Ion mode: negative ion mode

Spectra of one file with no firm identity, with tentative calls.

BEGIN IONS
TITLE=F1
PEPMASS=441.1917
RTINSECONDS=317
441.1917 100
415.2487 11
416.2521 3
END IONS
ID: Composition C25H29O7-; not identified further. A better scan would help confirm this.

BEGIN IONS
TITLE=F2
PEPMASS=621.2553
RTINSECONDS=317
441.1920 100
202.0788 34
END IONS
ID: Likely formula C31H42O13 ([M-H]-, ion C31H41O13-). A better scan would help confirm this. (p = 0.73).
Assigned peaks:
  441.1920 C25H29O7-

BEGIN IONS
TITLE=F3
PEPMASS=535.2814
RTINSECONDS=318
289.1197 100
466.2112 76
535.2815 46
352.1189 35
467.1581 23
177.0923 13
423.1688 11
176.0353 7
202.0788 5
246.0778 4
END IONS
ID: Candidate ion formulas, none certain: C31H39N2O6-, score 0.73. Top candidate: [M-H]- of C31H40N2O6. Assuming C31H39N2O6-: assigned ions: 352.1189 C20H18NO5-, 289.1197 C15H17N2O4-, 246.0778 C13H12NO4-, 177.0923 C11H13O2-, 176.0353 C9H6NO3-.

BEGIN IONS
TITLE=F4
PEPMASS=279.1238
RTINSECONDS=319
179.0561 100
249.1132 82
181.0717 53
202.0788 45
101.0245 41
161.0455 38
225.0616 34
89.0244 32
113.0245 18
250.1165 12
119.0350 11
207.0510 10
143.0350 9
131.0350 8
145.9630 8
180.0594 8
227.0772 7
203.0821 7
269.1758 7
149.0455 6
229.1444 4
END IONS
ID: Composition C15H19O5-; not identified further. Much of the strong signal is not assigned to this ion.

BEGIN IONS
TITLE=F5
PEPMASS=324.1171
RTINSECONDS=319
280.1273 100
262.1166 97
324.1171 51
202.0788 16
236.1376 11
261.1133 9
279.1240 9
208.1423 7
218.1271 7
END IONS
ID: Composition C16H19O7-; not identified further. What was isolated is the M+1 isotope of that ion.

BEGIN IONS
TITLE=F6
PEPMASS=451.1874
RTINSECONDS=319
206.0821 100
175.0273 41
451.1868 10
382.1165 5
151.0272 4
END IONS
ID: Candidate ion formulas, none certain: C25H27N2O6-, score 0.86. Top candidate: [M-H]- of C25H28N2O6.

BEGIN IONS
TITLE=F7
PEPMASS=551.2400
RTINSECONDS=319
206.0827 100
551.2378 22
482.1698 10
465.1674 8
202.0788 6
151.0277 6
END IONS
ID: Candidate ion formulas, none certain: C30H35N2O8-, score 0.70. Top candidate: [M-H]- of C30H36N2O8. Assuming C30H35N2O8-: assigned ions: 465.1674 C25H25N2O7-, 206.0827 C11H12NO3-.

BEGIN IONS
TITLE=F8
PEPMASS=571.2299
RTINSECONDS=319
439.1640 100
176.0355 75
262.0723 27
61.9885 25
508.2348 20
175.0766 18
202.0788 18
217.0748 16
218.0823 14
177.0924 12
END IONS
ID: Candidate ion formulas, none certain: C29H35N2O10-, score 0.70. Assuming C29H35N2O10-: main product ions: 262.0723 C13H12NO5-, 218.0823 C12H12NO3-, 177.0924 C11H13O2-, 176.0355 C9H6NO3-, 175.0766 C11H11O2-.
